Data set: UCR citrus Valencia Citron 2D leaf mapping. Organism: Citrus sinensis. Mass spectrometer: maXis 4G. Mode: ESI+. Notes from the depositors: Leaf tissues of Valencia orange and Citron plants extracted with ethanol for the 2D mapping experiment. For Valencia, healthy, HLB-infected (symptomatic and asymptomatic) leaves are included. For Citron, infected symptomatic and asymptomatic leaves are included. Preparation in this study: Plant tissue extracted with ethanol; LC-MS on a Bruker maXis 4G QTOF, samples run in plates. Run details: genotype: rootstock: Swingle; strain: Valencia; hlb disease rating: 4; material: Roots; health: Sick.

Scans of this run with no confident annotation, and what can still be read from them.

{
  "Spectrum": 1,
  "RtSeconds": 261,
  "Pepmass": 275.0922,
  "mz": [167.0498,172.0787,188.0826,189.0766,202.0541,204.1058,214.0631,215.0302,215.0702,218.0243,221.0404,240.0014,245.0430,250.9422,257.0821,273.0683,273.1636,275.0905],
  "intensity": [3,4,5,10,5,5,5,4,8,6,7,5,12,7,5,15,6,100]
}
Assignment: Tentative composition C15H15O5+.

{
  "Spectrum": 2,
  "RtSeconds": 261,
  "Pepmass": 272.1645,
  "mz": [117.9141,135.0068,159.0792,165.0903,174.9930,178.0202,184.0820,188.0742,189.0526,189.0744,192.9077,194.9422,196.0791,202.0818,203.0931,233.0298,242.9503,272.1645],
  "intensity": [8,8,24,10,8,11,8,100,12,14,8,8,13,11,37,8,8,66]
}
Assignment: Tentative composition C17H22NO2+. This scan alone may not settle the call. Much of the strong signal is not assigned to this ion.

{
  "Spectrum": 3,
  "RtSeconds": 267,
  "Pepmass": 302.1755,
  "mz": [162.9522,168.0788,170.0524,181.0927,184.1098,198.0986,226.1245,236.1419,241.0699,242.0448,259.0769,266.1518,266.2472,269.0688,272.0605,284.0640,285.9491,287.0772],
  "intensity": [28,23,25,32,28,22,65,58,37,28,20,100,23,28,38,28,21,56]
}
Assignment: Ion formula C18H24NO3+; adduct and structure open. This scan alone may not settle the call.

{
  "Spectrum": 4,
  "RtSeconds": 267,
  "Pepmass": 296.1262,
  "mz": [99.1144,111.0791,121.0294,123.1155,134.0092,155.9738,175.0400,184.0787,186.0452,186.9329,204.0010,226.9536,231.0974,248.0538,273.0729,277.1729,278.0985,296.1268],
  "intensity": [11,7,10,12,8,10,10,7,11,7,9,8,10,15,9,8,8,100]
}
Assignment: Ion formula C16H19NNaO3+; adduct and structure open. Another ion of the same compound would help confirm this.

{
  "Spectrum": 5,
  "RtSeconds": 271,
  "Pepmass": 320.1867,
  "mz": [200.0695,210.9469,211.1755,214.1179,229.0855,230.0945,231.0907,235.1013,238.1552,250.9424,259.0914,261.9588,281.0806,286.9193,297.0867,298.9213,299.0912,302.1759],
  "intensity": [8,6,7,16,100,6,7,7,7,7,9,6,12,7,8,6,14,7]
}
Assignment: Tentative composition C18H26NO4+. This scan alone may not settle the call. Much of the strong signal is not assigned to this ion.

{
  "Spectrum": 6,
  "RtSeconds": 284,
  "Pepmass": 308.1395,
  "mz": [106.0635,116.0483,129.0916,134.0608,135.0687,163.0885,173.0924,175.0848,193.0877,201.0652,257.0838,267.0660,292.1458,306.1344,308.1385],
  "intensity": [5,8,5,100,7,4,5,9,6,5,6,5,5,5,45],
  "annotation": ["","","","C8H8NO+","","","","","","C11H9N2O2+","","","","",""]
}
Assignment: [M+H]+ of C18H17N3O2, probably Anitrazafen, COc1ccc(-c2nnc(C)nc2-c2ccc(OC)cc2)cc1. This scan alone may not settle the call.
Structure candidates for C18H17N3O2 [M+H]+, most likely first: Anitrazafen, COc1ccc(-c2nnc(C)nc2-c2ccc(OC)cc2)cc1: 72%; not listed: 28%

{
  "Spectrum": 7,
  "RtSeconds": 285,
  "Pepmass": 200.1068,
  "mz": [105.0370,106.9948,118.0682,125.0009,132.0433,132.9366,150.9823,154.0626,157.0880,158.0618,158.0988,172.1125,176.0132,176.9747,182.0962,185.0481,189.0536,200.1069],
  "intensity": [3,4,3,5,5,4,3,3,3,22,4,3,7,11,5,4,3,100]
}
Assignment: Ion formula C13H14NO+; adduct and structure open.

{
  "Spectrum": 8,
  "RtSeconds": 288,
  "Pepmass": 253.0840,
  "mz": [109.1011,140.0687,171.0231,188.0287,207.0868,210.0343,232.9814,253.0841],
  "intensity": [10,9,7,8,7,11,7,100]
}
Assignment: Tentative composition C14H14NaO3+. Another ion of the same compound would help confirm this.

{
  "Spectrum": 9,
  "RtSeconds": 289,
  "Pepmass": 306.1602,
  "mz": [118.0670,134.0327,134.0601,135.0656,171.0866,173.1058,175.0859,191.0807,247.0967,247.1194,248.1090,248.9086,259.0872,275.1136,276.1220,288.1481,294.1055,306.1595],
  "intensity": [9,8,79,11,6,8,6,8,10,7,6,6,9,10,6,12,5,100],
  "annotation": ["","","C8H8NO+","","","","C10H11N2O+","","","","","","","","","","","C19H20N3O+ (precursor)"]
}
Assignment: Tentative composition C19H20N3O+.
Structure candidates for C19H19N3O [M+H]+, most likely first: CN1c2ccccc2C(=O)N2CCC3c4ccccc4NC3C21: 38%; Goshuyuamide I, CNc1ccccc1C(=O)N1CCc2c([nH]c3ccccc23)C1: 12%; not listed: 50%

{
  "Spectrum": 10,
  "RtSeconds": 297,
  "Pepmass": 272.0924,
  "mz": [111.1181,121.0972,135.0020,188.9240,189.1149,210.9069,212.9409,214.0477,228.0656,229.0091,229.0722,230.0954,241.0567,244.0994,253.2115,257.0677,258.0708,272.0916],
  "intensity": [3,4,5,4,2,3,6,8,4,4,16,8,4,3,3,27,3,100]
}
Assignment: Ion formula C15H14NO4+; adduct and structure open. This scan alone may not settle the call.

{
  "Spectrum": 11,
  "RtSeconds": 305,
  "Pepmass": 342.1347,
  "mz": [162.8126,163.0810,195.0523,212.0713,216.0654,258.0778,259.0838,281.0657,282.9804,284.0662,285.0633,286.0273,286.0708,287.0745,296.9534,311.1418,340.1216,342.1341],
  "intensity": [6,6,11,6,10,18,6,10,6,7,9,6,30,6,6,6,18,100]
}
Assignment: Tentative composition C19H20NO5+.

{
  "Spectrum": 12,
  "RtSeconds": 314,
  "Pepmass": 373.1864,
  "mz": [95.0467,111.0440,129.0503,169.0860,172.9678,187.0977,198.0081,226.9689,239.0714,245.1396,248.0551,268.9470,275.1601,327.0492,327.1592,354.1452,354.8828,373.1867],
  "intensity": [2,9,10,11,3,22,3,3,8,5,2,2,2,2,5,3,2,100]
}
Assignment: Ion formula C18H29O8+; adduct and structure open. This scan alone may not settle the call.

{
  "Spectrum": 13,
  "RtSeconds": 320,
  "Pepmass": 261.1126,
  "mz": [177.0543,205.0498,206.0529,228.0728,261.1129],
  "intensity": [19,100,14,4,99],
  "annotation": ["C10H9O3+","C11H9O4+","","","C15H17O4+ (precursor)"]
}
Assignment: Likely formula C15H16O4 ([M+H]+, ion C15H17O4+). This scan alone may not settle the call.

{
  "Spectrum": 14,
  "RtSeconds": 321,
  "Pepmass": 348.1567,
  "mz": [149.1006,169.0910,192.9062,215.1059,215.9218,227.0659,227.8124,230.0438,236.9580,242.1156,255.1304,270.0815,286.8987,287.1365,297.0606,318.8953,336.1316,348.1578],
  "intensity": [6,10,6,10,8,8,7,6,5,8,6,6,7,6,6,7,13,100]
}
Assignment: Tentative composition C20H23NNaO3+. Another ion of the same compound would help confirm this.

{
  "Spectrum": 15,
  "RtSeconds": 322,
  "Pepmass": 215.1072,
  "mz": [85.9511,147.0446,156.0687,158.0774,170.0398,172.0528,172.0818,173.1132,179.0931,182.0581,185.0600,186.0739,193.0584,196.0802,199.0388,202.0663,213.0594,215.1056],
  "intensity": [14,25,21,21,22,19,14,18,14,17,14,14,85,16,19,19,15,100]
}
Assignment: Ion formula C14H15O2+; adduct and structure open. This scan alone may not settle the call. Much of the strong signal is not assigned to this ion.

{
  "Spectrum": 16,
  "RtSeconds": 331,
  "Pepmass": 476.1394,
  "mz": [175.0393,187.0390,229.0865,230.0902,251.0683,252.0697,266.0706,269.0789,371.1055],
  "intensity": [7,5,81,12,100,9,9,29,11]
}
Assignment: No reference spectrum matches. No confident formula.

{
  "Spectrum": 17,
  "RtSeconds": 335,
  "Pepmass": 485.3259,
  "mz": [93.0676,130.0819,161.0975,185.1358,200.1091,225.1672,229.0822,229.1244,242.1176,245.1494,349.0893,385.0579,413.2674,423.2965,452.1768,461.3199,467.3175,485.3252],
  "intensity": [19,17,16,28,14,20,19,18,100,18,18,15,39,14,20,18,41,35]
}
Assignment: Ion formula C30H45O5+; adduct and structure open. This scan alone may not settle the call. Much of the strong signal is not assigned to this ion.

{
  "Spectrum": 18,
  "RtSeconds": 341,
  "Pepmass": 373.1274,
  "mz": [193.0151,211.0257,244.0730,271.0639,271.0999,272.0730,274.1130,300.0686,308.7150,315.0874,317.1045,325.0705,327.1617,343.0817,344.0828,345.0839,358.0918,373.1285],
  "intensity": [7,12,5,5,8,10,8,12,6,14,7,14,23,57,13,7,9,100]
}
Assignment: [M+H]+ of C20H20O7; a weak lead is Tangeritin, COc1ccc(-c2cc(=O)c3c(OC)c(OC)c(OC)c(OC)c3o2)cc1 or something close to it.

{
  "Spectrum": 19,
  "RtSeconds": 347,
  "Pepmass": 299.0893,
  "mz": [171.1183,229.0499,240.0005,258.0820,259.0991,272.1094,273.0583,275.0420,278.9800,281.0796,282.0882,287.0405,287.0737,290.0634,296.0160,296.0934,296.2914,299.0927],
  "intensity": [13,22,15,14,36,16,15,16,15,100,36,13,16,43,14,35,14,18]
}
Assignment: Tentative composition C15H16NaO5+. Much of the strong signal is not assigned to this ion.

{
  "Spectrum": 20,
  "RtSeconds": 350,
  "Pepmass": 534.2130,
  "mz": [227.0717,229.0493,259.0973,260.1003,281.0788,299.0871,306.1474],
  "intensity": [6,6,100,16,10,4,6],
  "annotation": ["","C13H9O4+","C15H15O4+","","","",""]
}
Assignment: Tentative composition C30H32NO8+.

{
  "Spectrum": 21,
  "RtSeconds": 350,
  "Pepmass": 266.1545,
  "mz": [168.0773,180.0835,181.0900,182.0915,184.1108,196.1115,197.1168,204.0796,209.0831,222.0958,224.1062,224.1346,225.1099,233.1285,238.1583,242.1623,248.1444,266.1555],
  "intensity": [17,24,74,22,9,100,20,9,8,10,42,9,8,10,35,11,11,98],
  "annotation": ["","","","","","C14H14N+","","","","","C15H14NO+","","","","C17H20N+","","C18H18N+","C18H20NO+ (precursor)"]
}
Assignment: Ion formula C18H20NO+; adduct and structure open. This scan alone may not settle the call.
Structure candidates for C18H19NO [M+H]+, most likely first: N-methyl-3-phenyl-N-(2-phenylethyl)prop-2-enamide, CN(CCc1ccccc1)C(=O)C=Cc1ccccc1: 11%; 3-phenyl-N-(2,4,6-trimethylphenyl)prop-2-enamide, Cc1cc(C)c(NC(=O)C=Cc2ccccc2)c(C)c1: 5%; 3-phenyl-N-(4-propan-2-ylphenyl)prop-2-enamide, CC(C)c1ccc(NC(=O)C=Cc2ccccc2)cc1: 5%; not listed: 79%

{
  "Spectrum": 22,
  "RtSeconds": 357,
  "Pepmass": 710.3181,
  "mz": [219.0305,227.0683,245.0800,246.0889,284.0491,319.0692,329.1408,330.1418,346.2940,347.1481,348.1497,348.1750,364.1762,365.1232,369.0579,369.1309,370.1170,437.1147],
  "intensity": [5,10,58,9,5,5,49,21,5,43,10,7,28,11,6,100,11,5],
  "annotation": ["","","C14H13O4+","","","","C22H19NO2+•","","","C19H23O6+","","C26H22N+","C19H26NO6+","C18H21O8+","","","",""]
}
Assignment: Likely formula C19H22O6 ([2M+NH4]+, ion C38H48NO12+). Class: Coumarins and derivatives. Another ion of the same compound would help confirm this.

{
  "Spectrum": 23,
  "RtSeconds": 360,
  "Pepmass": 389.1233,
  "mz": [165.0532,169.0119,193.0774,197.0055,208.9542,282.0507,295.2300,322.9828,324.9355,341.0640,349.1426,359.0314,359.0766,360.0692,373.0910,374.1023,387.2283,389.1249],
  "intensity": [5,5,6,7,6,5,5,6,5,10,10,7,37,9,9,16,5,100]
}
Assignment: Tentative composition C20H21O8+.

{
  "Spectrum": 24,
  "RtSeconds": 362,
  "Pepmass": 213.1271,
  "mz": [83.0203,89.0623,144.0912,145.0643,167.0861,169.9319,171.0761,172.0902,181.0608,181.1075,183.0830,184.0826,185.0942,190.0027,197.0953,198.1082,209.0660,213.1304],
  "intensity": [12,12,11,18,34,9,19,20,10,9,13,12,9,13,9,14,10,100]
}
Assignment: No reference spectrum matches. No confident formula. Neutral losses: C2H6O to 167.0861, C5H8 to 145.0643.

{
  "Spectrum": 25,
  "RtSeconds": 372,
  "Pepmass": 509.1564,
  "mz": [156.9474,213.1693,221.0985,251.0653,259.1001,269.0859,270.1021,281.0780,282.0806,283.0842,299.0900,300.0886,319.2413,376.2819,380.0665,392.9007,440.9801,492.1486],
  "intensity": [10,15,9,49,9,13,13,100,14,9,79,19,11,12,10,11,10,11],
  "annotation": ["","","","","","","C18H15NaO+•","C15H14NaO4+","","","C15H16NaO5+","","","","C22H13NaO5+•","","",""]
}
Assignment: Likely formula C29H26O7 ([M+Na]+, ion C29H26NaO7+). This scan alone may not settle the call.
